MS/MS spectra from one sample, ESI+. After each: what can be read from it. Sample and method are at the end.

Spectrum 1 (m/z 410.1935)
86.0919(49), 110.0683(48), 112.0777(17), 120.0758(34) [C3H10N3O2+], 123.0427(24), 123.0874(15), 129.0988(62), 132.0752(15) [C4H10N3O2+], 133.0569(15), 136.0722(78) [C3H10N3O3+], 141.0964(31), 154.0457(17), 156.0981(50), 166.0566(18), 173.0914(14) [C7H13N2O3+], 182.1239(16), 184.0922(21) [C4H14N3O5+], 185.0918(20) [C8H13N2O3+], 187.1062(25) [C8H15N2O3+], 201.1211(100) [C9H17N2O3+], 229.1520(15) [C11H21N2O3+], 243.1008(20) [C15H15O3+], 245.0698(13), 251.1076(14) [C17H15O2+], 262.1148(13), 285.1598(14) [C17H21N2O2+], 380.2010(14), 386.1733(14)
ID: Ion C19H28N3O7+, likely [M+H]+ of C19H27N3O7; structure open. A better scan would help confirm this. (p = 0.74). Elutes at 180 s.

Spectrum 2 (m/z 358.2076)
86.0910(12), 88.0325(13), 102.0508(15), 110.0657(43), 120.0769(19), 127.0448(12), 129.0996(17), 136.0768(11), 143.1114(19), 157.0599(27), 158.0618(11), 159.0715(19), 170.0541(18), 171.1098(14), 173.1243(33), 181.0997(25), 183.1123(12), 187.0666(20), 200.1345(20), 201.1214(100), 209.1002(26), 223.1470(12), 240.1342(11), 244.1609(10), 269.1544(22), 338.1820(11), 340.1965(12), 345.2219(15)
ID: Precursor loses H2O to 340.1965. By mass alone: 170.0541 C6H8N3O3+. Formula: undetermined. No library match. Elutes at 191 s.

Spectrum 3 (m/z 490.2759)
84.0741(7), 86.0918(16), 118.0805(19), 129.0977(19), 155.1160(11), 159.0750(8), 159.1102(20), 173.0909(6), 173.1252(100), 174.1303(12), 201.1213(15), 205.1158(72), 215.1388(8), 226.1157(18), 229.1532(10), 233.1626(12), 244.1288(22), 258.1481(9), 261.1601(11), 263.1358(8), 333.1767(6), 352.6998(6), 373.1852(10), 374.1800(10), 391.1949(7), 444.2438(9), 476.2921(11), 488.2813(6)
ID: Tentative composition C22H40N3O9+. The call may need more than this one scan. Much of the strong signal is not assigned to this ion. Elutes at 239 s.

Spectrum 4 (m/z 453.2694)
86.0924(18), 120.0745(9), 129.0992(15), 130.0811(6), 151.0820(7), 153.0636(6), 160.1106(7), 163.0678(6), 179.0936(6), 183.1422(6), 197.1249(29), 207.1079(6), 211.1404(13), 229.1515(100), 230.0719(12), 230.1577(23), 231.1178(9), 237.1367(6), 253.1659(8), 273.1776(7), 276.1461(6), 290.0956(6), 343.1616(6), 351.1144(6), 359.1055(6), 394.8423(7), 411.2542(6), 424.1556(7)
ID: Tentative composition C22H37N4O6+. Another ion of the same compound would help confirm this. Much of the strong signal is not assigned to this ion. Elutes at 241 s.

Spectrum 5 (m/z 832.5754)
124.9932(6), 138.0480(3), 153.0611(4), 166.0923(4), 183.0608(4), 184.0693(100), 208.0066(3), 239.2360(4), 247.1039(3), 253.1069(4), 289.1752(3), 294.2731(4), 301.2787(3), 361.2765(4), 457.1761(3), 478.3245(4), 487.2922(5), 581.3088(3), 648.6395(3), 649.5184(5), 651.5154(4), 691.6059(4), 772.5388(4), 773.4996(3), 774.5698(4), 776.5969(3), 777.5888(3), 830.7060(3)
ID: Tentative composition C48H83NO8P+. A better scan would help confirm this. Elutes at 493 s.

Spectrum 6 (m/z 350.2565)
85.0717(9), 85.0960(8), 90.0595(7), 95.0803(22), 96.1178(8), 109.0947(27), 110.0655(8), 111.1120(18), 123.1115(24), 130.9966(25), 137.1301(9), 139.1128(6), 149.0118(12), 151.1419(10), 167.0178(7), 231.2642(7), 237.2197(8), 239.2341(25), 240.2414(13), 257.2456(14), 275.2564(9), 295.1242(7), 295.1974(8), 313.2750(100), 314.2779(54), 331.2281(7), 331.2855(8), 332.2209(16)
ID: Precursor loses HCl to 314.2779. By mass alone: 139.1128 C9H15O+. Formula: undetermined. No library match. Elutes at 501 s.

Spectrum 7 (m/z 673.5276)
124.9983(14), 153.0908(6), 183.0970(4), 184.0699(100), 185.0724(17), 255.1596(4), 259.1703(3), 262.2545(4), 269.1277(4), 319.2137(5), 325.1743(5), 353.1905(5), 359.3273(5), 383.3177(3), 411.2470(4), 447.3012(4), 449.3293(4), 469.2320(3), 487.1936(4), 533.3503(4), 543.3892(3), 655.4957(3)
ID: Tentative composition C37H74N2O6P+. Elutes at 542 s.

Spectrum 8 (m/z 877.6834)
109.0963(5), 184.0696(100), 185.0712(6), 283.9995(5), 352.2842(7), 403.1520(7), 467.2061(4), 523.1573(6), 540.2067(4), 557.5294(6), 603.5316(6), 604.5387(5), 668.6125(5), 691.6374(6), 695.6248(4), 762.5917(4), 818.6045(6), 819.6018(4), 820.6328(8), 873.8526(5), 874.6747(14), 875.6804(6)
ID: Tentative composition C52H95NO7P+. What was isolated is the M+1 isotope of that ion. Elutes at 573 s.

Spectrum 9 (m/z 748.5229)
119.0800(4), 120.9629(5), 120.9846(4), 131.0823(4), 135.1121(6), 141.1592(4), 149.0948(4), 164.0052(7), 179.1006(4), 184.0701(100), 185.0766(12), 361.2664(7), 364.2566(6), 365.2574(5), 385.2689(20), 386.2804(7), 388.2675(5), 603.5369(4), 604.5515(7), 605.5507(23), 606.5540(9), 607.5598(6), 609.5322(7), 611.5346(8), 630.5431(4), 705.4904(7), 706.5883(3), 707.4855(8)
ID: Tentative composition C43H75NO7P+. Elutes at 662 s.

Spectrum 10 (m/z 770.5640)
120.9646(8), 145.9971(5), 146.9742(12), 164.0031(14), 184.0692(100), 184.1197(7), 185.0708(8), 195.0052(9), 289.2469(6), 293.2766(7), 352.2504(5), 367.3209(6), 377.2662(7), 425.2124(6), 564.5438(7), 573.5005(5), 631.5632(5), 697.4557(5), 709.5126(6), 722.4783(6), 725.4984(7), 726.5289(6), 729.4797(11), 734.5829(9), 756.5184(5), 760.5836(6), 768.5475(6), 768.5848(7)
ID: Tentative composition C43H81NO8P+. Elutes at 707 s.

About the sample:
Sample origin: Homo sapiens
Instrument: maXis
Study design: Longitudinal sputum samples from six adults with cystic fibrosis were collected over about a year through stable periods, exacerbations and antibiotic treatment. The study examines how the microbiome and metabolome change over time and across disease states.
Material: sputum
Extract: ethyl acetate and methanol
Clinical group: cystic fibrosis
Method: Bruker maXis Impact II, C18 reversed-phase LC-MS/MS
Data set: Longitudinal CF Sputum Samples
Repository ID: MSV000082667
